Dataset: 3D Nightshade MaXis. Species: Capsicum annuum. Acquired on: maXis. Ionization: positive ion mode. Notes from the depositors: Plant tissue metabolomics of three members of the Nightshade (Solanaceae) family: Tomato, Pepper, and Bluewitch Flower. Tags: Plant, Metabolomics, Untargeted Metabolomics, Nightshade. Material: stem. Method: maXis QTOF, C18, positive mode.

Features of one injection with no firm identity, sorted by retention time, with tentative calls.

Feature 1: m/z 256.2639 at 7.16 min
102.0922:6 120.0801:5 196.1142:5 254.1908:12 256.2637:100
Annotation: Best ion formula, uncertain: C16H34NO+. A better scan would help confirm this.

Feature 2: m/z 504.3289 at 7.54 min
163.1124:4[C11H15O+] 236.1287:16[C13H18NO3+] 254.1386:13[C13H20NO4+] 332.1837:7[C17H27NNaO4+] 388.2415:5 392.2025:10[C19H31NNaO6+] 442.2948:5 443.2925:4 444.3067:29[C25H43NNaO4+] 502.3144:9 504.3283:100[precursor]
Annotation: Likely formula C27H47NO6 ([M+Na]+, ion C27H47NNaO6+). A better scan would help confirm this.

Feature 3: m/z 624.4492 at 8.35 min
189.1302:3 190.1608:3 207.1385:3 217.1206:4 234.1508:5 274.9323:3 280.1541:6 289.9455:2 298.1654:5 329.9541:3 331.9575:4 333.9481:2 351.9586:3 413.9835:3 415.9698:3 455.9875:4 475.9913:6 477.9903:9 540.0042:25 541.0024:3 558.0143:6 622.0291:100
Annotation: Best ion formula, uncertain: C35H62NO8+. Another ion of the same compound would help confirm this. Much of the strong signal is not assigned to this ion.

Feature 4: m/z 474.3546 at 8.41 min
250.1040:4 362.2313:23[C21H32NO4+] 471.3623:4 472.3695:5 474.3557:100[precursor]
Annotation: Best ion formula, uncertain: C29H48NO4+.
